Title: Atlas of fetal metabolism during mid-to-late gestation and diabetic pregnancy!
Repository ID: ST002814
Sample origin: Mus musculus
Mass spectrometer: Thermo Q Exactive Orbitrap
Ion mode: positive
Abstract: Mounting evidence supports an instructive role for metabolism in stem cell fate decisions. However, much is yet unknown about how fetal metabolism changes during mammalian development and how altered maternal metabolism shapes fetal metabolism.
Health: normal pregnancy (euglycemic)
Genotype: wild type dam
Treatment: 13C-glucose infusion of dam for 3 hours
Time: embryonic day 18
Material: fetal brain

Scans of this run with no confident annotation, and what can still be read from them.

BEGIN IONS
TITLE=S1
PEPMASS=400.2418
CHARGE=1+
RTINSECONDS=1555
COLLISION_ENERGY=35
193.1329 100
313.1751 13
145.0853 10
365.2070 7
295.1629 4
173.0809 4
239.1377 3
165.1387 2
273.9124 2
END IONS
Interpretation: Candidate ion formulas, none certain: C19H34N3O6+ (score 0.72, explains 78%). Top candidate: [M+H]+ of C19H33N3O6. Assuming C19H34N3O6+: fragment formulas: 365.2070 C19H29N2O5+, 313.1751 C15H25N2O5+, 193.1329 C11H17N2O+, 145.0853 C7H13O3+. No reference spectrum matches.

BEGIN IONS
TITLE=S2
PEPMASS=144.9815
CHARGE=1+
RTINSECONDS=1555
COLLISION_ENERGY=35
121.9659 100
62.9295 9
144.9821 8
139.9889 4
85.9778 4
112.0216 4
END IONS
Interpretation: Reads as inorganic or metal-containing ion.

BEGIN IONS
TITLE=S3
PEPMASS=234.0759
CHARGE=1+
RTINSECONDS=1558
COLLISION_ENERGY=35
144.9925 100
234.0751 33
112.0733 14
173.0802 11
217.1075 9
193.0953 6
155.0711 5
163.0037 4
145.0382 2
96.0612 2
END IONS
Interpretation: [M+Na]+ of C7H17NO4S; best candidate, uncertain: C[N+](C)(CCO)CCCS(=O)(=O)[O-]. Class: Organic sulfonic acids and derivatives.
Candidates for C7H17NO4S [M+Na]+, with the chance of each: C[N+](C)(CCO)CCCS(=O)(=O)[O-] 0.59; other 0.41
Peak assignments: m/z 234.0751 C7H17NNaO4S+ precursor; m/z 144.9925 C3H6NaO3S+; m/z 112.0733 C4H11NNaO+

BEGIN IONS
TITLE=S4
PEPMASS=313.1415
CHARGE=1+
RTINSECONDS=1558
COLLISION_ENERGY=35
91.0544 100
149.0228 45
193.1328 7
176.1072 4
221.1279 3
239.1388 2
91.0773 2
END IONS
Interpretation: [M+H]+ of C19H20O4; probably Benzyl butyl phthalate, CCCCOC(=O)c1ccccc1C(=O)OCc1ccccc1 or a near isomer. Class: Benzene and substituted derivatives.
Candidates for C19H20O4 [M+H]+, with the chance of each: Benzyl butyl phthalate, CCCCOC(=O)c1ccccc1C(=O)OCc1ccccc1 0.86; other 0.14
Peak assignments: m/z 149.0228 C8H5O3+; m/z 91.0544 C7H7+

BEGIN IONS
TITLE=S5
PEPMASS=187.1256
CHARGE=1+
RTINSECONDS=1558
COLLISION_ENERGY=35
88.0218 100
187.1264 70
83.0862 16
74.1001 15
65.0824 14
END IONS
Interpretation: Tentative composition C9H19N2S+.
Peak assignments: m/z 187.1264 C9H19N2S+ precursor; m/z 88.0218 C3H6NS+; m/z 83.0862 C6H11+

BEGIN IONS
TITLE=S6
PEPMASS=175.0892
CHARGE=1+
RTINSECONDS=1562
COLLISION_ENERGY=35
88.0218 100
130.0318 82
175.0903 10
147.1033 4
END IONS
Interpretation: Ion C7H15N2OS+, likely [M+H]+ of C7H14N2OS; structure open.
Candidates for C7H14N2OS [M+H]+, with the chance of each: N,N-dimethylmorpholine-4-carbothioamide, CN(C)C(=S)N1CCOCC1 0.12; other 0.88
Peak assignments: m/z 175.0903 C7H15N2OS+ precursor; m/z 130.0318 C5H8NOS+; m/z 88.0218 C3H6NS+

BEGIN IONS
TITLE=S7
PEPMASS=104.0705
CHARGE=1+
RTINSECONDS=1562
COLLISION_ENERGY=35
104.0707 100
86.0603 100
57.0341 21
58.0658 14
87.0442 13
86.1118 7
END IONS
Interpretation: [M+H]+ of C4H9NO2; best candidate, uncertain: 3-aminoisobutanoic acid, CC(CN)C(=O)O.
Candidates for C4H9NO2 [M+H]+, with the chance of each: 3-aminoisobutanoic acid, CC(CN)C(=O)O 0.62; other 0.38
Peak assignments: m/z 104.0707 C4H10NO2+ precursor; m/z 87.0442 C4H7O2+; m/z 86.0603 C4H8NO+; m/z 58.0658 C3H8N+; m/z 57.0341 C3H5O+

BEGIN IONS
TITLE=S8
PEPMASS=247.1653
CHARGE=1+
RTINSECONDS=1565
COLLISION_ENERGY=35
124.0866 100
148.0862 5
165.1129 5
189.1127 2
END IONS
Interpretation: Tentative composition C12H19N6+.
Peak assignments: m/z 165.1129 C8H13N4+; m/z 148.0862 C8H10N3+; m/z 124.0866 C6H10N3+
